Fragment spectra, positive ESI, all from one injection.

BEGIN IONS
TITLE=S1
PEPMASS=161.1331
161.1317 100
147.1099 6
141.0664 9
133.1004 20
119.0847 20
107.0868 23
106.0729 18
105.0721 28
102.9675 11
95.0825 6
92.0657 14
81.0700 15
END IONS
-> The ion is C12H17+. A better scan would help confirm this. RT 8.7 min.

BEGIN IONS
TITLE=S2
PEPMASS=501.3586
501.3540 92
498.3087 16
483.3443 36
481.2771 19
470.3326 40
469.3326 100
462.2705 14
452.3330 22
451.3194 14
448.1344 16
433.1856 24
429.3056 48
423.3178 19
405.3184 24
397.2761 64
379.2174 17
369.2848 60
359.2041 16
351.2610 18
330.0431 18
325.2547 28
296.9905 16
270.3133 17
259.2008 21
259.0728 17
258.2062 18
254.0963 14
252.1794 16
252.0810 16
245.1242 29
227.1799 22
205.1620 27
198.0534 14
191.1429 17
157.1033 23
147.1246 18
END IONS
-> Ion formula probably C31H49O5+. Some main peaks are unassigned, so the spectrum may be mixed. RT 8.4 min.

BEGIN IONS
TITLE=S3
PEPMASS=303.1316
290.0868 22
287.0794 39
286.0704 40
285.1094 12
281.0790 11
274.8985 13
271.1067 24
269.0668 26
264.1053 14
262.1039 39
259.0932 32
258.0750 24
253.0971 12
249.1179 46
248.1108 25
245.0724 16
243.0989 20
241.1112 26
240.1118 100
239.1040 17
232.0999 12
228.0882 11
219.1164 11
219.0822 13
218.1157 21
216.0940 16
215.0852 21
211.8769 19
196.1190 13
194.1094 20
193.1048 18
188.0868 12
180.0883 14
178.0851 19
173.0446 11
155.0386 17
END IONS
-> Losses from the precursor: CH4O to 271.1067, C2H7N to 258.0750. No formula scored well. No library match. RT 5.6 min.

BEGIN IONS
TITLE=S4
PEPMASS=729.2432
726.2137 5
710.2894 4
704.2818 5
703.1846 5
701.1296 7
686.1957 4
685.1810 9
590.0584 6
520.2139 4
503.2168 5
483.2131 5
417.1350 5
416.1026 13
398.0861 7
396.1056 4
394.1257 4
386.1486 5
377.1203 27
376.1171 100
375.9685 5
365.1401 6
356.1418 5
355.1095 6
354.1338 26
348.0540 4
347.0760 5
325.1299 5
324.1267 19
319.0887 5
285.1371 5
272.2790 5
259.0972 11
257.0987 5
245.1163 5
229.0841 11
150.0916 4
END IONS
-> Ion formula probably C40H38N2NaO10+. A better scan would help confirm this. RT 6.6 min.
Peak formulas, by exact mass: 150.0916 C9H12NO+; 259.0972 C15H15O4+; 685.1810 C37H30N2NaO10+ (C3H8 lost); 686.1957 C38H33NNaO10+ (C2H5N lost)

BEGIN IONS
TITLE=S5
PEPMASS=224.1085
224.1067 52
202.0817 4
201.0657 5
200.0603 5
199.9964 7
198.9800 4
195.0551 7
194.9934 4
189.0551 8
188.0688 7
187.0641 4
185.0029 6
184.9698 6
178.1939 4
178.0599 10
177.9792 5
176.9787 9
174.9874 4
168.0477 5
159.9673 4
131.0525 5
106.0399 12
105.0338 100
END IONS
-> The ion is C15H14NO+. A better scan would help confirm this. RT 6.3 min.
Peak formulas, by exact mass: 105.0338 C7H5O+; 224.1067 precursor

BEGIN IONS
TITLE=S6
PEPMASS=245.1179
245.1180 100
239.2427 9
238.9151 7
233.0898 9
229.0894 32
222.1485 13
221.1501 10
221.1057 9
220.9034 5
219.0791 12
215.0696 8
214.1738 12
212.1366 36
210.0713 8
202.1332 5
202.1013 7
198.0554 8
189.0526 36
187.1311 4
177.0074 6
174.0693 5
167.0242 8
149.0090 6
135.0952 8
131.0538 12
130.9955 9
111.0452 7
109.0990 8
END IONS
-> The ion is C15H17O3+. A better scan would help confirm this. Some main peaks are unassigned, so the spectrum may be mixed. RT 9.2 min.

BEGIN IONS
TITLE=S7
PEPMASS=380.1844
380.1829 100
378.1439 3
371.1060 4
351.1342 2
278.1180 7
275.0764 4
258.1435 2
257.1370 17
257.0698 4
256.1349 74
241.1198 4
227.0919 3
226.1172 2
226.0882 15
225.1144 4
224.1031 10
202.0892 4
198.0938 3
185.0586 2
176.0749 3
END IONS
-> Ion C21H27NNaO4+, likely [M+Na]+ of C21H27NO4; structure open. RT 7.5 min.
Peak formulas, by exact mass: 225.1144 C12H17O4+; 226.0882 C14H12NO2+; 241.1198 C14H18NaO2+; 256.1349 C16H18NO2+; 380.1829 precursor

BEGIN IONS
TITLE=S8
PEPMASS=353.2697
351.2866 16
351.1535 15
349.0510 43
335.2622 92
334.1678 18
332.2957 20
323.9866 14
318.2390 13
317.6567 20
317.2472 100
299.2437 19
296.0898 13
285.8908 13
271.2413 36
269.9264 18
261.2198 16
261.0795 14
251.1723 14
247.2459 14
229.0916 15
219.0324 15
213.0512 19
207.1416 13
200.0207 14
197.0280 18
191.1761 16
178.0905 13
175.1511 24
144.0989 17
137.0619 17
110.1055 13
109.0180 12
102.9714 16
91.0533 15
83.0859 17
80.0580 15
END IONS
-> Ion formula probably C21H37O4+. Some main peaks are unassigned, so the spectrum may be mixed. RT 8.7 min.

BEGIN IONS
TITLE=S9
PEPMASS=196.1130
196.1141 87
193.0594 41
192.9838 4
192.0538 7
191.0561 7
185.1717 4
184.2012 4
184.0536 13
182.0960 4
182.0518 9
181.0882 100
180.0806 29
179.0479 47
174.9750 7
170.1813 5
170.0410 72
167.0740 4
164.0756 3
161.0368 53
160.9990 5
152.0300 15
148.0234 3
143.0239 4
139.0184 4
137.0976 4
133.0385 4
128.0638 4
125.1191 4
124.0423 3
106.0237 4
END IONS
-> Ion formula probably C14H14N+. Some main peaks are unassigned, so the spectrum may be mixed. RT 5.9 min.

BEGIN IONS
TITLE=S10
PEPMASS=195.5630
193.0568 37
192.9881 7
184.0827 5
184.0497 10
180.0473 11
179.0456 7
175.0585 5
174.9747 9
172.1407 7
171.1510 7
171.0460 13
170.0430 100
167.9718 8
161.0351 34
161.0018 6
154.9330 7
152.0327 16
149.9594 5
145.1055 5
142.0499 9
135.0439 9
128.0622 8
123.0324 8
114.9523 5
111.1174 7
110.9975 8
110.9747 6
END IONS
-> No formula scored well. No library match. RT 9.1 min.

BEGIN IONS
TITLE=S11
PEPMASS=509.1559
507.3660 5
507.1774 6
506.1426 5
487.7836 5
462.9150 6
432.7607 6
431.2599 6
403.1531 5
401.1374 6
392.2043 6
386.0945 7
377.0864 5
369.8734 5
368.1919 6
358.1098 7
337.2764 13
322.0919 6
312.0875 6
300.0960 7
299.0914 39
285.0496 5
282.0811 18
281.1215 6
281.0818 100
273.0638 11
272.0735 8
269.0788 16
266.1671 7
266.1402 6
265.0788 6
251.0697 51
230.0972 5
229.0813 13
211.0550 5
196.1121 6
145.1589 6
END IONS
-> Ion formula probably C29H26NaO7+. Another ion of the same compound would help confirm this. RT 7.2 min.
Peak formulas, by exact mass: 269.0788 C14H14NaO4+

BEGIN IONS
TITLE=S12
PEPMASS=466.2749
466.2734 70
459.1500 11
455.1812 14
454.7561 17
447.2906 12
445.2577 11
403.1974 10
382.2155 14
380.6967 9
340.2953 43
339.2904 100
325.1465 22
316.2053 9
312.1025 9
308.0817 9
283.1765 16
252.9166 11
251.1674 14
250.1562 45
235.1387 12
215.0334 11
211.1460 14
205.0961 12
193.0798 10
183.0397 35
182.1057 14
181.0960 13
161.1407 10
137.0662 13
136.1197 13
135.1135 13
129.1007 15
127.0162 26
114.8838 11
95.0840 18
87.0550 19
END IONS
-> By mass alone: 161.1407 C6H17N4O+, 87.0550 C3H7N2O+. No formula scored well. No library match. RT 8.9 min.

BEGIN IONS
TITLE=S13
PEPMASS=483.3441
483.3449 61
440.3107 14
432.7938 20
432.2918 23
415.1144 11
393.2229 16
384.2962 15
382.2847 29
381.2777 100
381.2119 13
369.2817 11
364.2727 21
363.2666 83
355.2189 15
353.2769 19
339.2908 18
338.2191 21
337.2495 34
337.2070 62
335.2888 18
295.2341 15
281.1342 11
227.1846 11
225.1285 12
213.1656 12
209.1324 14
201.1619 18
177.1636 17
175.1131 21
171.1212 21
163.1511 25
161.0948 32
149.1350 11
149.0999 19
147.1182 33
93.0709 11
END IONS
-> Ion formula probably C31H47O4+. A better scan would help confirm this. RT 8.7 min.

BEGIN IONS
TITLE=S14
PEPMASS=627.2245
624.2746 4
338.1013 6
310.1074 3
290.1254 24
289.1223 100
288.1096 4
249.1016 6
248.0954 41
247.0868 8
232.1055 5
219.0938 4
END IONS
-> Formula candidates: C24H39N2O17+ 0.23. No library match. RT 8.2 min.

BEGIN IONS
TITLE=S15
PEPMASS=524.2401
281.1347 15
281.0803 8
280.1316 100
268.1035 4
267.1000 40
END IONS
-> Formula candidates: C26H39NO8P+ 0.09. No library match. RT 6.3 min.

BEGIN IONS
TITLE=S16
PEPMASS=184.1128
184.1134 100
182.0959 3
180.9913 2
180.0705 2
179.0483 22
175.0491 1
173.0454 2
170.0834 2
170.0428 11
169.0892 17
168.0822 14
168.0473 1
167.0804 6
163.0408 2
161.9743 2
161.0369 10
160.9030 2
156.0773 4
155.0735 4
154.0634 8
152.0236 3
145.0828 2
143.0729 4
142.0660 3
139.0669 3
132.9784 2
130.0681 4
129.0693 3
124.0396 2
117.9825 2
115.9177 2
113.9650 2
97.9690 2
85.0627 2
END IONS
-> Losses from the precursor: C3H6 to 142.0660. By mass alone: 142.0660 C10H8N+. No formula scored well. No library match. RT 6.9 min.

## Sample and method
Organism or sample type: Citrus sinensis
Acquired on: maXis 4G
Preparation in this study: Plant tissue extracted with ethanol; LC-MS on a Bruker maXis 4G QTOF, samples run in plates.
Sample metadata: material: Roots; strain: Hamlin; genotype: rootstock: Swingle; hlb disease rating: 3
Dataset: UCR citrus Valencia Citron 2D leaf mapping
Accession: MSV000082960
